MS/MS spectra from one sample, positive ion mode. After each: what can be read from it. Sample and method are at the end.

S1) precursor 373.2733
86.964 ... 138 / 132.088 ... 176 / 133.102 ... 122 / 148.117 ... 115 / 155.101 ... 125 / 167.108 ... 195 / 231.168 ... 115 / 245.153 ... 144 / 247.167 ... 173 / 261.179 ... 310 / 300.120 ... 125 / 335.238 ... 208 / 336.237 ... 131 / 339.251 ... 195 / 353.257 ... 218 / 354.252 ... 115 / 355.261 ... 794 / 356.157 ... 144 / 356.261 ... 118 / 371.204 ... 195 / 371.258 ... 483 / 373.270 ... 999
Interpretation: Neutral losses: H2O to 355.261. It comes off at 271 s.

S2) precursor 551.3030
119.085 ... 142 (C9H11+) / 121.101 ... 197 (C9H13+) / 135.117 ... 122 (C10H15+) / 173.133 ... 257 / 177.164 ... 120 / 187.150 ... 179 / 203.176 ... 173 / 217.197 ... 117 (C13H29S+) / 219.137 ... 150 (C14H19O2+) / 233.154 ... 198 / 251.165 ... 119 / 263.162 ... 117 / 277.182 ... 145 (C14H29O3S+) / 291.194 ... 226 (C18H27O3+) / 343.227 ... 140 (C19H35O3S+) / 435.329 ... 142 (C27H47O2S+) / 453.335 ... 999 (C30H45O3+) / 454.335 ... 221 / 471.343 ... 342 (C30H47O4+) / 472.348 ... 179 / 533.291 ... 144 (C30H45O6S+) / 551.302 ... 410 (precursor)
Interpretation: C30H47O7S+; most likely C30H46O7S as [M+H]+. No structure assigned. Confidence 0.81. It comes off at 272 s.

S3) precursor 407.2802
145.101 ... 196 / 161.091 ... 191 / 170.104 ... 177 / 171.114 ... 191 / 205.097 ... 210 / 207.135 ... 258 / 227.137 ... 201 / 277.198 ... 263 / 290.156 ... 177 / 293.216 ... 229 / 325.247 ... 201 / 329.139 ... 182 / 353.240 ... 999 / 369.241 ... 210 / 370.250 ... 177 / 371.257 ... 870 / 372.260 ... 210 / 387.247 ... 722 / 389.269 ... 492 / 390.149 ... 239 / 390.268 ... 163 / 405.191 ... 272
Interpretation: The ion is C24H39O5+. A better scan would help confirm this. Some main peaks are unassigned, so the spectrum may be mixed. It comes off at 272 s.

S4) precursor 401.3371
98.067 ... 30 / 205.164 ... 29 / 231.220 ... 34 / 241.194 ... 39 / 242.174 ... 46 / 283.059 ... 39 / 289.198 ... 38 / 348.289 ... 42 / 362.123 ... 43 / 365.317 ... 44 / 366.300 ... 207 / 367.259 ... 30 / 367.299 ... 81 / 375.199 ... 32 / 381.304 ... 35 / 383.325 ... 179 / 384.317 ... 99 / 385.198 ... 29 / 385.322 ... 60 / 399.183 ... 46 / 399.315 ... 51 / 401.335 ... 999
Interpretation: Ion formula probably C22H45N2O4+. It comes off at 273 s.

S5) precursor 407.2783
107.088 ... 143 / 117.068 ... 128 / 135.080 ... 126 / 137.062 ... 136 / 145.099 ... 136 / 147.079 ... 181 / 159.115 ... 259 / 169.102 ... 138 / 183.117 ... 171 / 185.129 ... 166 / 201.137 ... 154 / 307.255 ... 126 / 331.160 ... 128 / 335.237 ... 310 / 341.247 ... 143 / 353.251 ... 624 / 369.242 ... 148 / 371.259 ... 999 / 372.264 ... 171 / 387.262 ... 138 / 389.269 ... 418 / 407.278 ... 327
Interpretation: The ion is C24H39O5+. It comes off at 273 s.

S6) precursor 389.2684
95.086 ... 35 / 145.100 ... 44 (C11H13+) / 157.104 ... 35 / 159.114 ... 45 / 171.117 ... 45 (C13H15+) / 177.127 ... 41 (C12H17O+) / 195.135 ... 97 / 197.132 ... 53 (C15H17+) / 199.146 ... 58 / 211.148 ... 50 (C16H19+) / 223.147 ... 35 / 249.184 ... 35 / 259.170 ... 42 / 261.182 ... 41 / 335.236 ... 172 (C24H31O+) / 336.241 ... 45 / 343.264 ... 38 / 353.249 ... 442 / 354.247 ... 72 / 371.257 ... 999 (C24H35O3+) / 372.262 ... 208 / 389.268 ... 995 (precursor)
Interpretation: The ion is C24H37O4+. A better scan would help confirm this. Confidence 0.98. It comes off at 274 s.
Chance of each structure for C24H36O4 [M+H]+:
3,12-Diketocholanic acid, CC(CCC(=O)O)C1CCC2C3CCC4CC(=O)CCC4(C)C3CC(=O)C12C (0.09)
7alpha-hydroxy-3-oxochol-4-en-24-oate, CC(CCC(=O)O)C1CCC2C3C(O)CC4=CC(=O)CCC4(C)C3CCC12C (0.03)
something else (0.88)

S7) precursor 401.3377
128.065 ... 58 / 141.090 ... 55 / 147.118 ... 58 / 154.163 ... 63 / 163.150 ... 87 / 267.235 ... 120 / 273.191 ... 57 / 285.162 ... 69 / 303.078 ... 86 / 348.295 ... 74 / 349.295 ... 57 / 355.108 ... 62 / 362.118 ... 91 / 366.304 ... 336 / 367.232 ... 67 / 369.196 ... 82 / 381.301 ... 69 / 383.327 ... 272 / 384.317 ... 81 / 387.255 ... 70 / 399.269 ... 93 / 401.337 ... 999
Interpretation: Neutral losses: H2O to 383.327. It comes off at 274 s.

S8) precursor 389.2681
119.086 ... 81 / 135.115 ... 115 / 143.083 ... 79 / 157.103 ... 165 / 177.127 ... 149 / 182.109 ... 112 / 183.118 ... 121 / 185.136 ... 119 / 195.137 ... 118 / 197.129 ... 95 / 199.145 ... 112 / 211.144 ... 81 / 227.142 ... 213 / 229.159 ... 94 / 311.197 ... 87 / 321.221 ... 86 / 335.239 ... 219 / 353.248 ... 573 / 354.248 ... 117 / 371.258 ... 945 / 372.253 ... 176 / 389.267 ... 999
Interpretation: The ion is C24H37O4+. It comes off at 275 s.

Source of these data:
Sample origin: Mus musculus
Instrument: Bruker impact HD (Q-TOF)
Preparation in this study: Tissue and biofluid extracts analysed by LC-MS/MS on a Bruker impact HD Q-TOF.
Time: embryonic day 17.5
Study: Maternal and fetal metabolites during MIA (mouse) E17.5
Keywords: Microbiome, pregnancy, fetomaternal
